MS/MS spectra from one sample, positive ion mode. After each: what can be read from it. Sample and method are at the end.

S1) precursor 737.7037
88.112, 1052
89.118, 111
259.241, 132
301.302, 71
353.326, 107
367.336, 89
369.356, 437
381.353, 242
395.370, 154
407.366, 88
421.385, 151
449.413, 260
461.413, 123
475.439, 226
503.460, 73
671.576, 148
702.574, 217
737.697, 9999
Low-mass fragments fit 88.112 C5H14N+. No formula scored well. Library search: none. Observed at 10.7 min.

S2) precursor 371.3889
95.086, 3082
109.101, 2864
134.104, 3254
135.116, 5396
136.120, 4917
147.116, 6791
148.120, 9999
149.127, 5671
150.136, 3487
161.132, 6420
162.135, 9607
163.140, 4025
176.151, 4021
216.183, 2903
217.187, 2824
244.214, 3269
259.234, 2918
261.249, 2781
Low-mass fragments fit 161.132 C12H17+, 149.127 C6H17N2O2+, 147.116 C11H15+, 135.116 C10H15+, 109.101 C8H13+, 95.086 C7H11+. No formula scored well. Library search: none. Observed at 10.9 min.

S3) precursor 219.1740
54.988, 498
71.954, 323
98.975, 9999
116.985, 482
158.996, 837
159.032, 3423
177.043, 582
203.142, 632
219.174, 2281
Ion formula probably C15H23O+. The call may need more than this one scan. Much of the strong signal is not assigned to this ion. Observed at 11.7 min.

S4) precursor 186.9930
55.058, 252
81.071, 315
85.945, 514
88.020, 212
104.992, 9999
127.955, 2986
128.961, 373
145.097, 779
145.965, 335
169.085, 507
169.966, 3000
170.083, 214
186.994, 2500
Precursor loses NH3 to 169.966. No formula scored well. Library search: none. Observed at 11.9 min.

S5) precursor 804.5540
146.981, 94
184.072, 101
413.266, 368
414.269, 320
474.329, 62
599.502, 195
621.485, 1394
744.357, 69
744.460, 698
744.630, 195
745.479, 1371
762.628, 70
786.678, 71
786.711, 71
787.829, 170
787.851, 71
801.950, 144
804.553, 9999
Precursor loses C3H9N to 745.479. Fragment formulas: 745.479 C41H71NaO8P+, 474.329 C23H50NNaO5P+, 146.981 C2H5NaO4P+. Composition C44H80NNaO8P+; not identified further. Likely class: Glycerophospholipids. Observed at 12.0 min.

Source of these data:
Run type: pooled QC
Project: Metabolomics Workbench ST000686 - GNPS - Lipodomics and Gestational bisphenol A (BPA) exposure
